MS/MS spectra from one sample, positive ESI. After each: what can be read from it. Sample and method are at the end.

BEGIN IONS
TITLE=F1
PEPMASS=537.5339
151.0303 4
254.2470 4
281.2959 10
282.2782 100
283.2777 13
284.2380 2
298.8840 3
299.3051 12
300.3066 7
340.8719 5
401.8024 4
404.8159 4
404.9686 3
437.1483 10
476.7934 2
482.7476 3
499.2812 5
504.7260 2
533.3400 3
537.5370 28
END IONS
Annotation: [M+H]+ of C34H68N2O2; a weak lead is N-[2-(hexadecanoylamino)ethyl]hexadecanamide, CCCCCCCCCCCCCCCC(=O)NCCNC(=O)CCCCCCCCCCCCCCC or something close to it. This scan alone may not settle the call. Elutes at 8.8 min.
Peak assignments: 254.2470: C16H32NO+; 281.2959: C18H37N2+; 282.2782: C18H36NO+; 283.2777: C17H35N2O+; 299.3051: C18H39N2O+; 537.5370: C34H69N2O2+ (precursor)
Structure candidates for C34H68N2O2 [M+H]+, most likely first: N-[2-(hexadecanoylamino)ethyl]hexadecanamide, CCCCCCCCCCCCCCCC(=O)NCCNC(=O)CCCCCCCCCCCCCCC (0.56); 2-hexyl-N-[2-(2-hexyldecanoylamino)ethyl]decanamide, CCCCCCCCC(CCCCCC)C(=O)NCCNC(=O)C(CCCCCC)CCCCCCCC (0.03); none of these (0.41)

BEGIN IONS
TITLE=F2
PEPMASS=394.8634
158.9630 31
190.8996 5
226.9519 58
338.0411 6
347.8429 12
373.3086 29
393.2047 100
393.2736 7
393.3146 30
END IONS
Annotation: Reads as salt cluster ion (C3H7O8Cl2Na5K+). This scan alone may not settle the call. Elutes at 9.3 min.

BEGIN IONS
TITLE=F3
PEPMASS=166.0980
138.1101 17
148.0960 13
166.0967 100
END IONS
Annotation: Ion formula probably C8H12N3O+. This scan alone may not settle the call. Elutes at 9.2 min.

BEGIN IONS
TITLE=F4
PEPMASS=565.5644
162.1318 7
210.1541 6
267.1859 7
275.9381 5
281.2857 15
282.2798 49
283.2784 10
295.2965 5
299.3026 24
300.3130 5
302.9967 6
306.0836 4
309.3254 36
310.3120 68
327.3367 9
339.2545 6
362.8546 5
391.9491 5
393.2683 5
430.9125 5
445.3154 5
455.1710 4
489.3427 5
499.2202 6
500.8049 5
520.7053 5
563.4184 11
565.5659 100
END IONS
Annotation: [M+H]+ of C36H72N2O2; a weak lead is N-[2-(hexadecanoylamino)ethyl]octadecanamide, CCCCCCCCCCCCCCCCCC(=O)NCCNC(=O)CCCCCCCCCCCCCCC or something close to it. This scan alone may not settle the call. Elutes at 8.6 min.
Peak assignments: 281.2857: C19H37O+; 282.2798: C18H36NO+; 295.2965: C20H39O+; 299.3026: C18H39N2O+; 309.3254: C20H41N2+; 310.3120: C20H40NO+; 327.3367: C20H43N2O+; 565.5659: C36H73N2O2+ (precursor)
Structure candidates for C36H72N2O2 [M+H]+, most likely first: N-[2-(hexadecanoylamino)ethyl]octadecanamide, CCCCCCCCCCCCCCCCCC(=O)NCCNC(=O)CCCCCCCCCCCCCCC (0.69); none of these (0.31)

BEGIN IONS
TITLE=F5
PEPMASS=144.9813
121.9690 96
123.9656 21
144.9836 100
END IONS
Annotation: Likely inorganic or metal-containing ion. This scan alone may not settle the call. Elutes at 8.4 min.

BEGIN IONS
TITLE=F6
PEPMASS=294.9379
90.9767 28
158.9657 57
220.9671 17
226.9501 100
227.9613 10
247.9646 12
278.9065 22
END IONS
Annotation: Reads as salt cluster ion (C4O4F6Na3+). Elutes at 9.5 min.

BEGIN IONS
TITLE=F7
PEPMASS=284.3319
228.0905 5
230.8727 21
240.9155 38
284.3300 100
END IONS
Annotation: Ion formula probably C19H42N+. Elutes at 9.1 min.

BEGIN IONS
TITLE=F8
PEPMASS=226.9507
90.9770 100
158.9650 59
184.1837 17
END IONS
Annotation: Reads as salt cluster ion (C3HO4F3Na3+). This scan alone may not settle the call. Elutes at 8.9 min.

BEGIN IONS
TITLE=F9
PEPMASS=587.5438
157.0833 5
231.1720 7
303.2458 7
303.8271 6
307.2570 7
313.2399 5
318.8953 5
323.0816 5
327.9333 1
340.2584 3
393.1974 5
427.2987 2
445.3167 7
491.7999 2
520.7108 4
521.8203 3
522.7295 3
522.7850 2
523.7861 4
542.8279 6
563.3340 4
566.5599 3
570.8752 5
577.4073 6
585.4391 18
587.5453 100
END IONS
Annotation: Ion formula probably C36H72N2NaO2+. This ion alone may not settle the call. Elutes at 8.5 min.

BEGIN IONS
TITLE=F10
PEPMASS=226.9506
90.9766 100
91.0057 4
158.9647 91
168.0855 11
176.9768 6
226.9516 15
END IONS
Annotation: Reads as salt cluster ion (C3HO4F3Na3+). This scan alone may not settle the call. Elutes at 9.6 min.

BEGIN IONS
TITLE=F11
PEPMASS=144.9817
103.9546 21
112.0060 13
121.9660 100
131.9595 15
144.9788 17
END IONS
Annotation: Likely inorganic or metal-containing ion. Elutes at 8.4 min.

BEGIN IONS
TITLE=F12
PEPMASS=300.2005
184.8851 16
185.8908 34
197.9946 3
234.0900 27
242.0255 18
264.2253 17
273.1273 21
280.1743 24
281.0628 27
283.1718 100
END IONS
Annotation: Ion formula probably C12H30NO7+. This scan alone may not settle the call. Some main peaks are unassigned, so the spectrum may be mixed. Elutes at 9.4 min.

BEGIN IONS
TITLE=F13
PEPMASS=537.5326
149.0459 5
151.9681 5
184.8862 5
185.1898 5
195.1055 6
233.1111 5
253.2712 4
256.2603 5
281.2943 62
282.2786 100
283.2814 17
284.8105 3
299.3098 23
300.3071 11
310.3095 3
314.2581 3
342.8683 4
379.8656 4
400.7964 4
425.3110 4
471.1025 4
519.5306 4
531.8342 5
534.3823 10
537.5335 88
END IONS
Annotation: [M+H]+ of C34H68N2O2; a weak lead is N-[2-(hexadecanoylamino)ethyl]hexadecanamide, CCCCCCCCCCCCCCCC(=O)NCCNC(=O)CCCCCCCCCCCCCCC or something close to it. Class: Fatty Acyls. This scan alone may not settle the call. Elutes at 8.8 min.
Peak assignments: 185.1898: C12H25O+; 281.2943: C18H37N2+; 282.2786: C18H36NO+; 537.5335: C34H69N2O2+ (precursor)
Structure candidates for C34H68N2O2 [M+H]+, most likely first: N-[2-(hexadecanoylamino)ethyl]hexadecanamide, CCCCCCCCCCCCCCCC(=O)NCCNC(=O)CCCCCCCCCCCCCCC (0.59); none of these (0.41)

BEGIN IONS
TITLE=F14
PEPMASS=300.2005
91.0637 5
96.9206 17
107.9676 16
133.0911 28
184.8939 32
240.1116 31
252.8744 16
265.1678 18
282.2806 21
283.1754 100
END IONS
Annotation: Ion formula probably C12H30NO7+. This scan alone may not settle the call. Elutes at 9.3 min.

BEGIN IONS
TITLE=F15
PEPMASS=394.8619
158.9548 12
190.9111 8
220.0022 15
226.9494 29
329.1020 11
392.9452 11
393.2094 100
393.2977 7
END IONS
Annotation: Likely inorganic or metal-containing ion. This scan alone may not settle the call. Elutes at 9.3 min.

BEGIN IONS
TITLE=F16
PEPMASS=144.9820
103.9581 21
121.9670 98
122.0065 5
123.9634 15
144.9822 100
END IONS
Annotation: Likely inorganic or metal-containing ion. Elutes at 9.3 min.

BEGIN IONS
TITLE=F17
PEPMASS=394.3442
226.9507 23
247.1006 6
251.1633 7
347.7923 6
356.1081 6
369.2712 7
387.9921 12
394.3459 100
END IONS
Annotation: Ion formula probably C28H44N+. This scan alone may not settle the call. Elutes at 9.0 min.

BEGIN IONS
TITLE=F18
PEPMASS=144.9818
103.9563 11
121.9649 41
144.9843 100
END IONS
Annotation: Ion formula probably C5H2N2NaS+. This scan alone may not settle the call. Elutes at 8.5 min.

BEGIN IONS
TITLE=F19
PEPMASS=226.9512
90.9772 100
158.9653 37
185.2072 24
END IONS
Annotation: Reads as salt cluster ion (C3HO4F3Na3+). Elutes at 8.9 min.

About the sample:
Source: Homo sapiens
MS platform: maXis
Method: C18 reverse phase, ESI positive, maXis
Material: facial skin swab
Extract: ethanol-water 1:1
Clinical group: healthy
Dataset: Shiseido skin samples
Keywords: skin, beauty products
MassIVE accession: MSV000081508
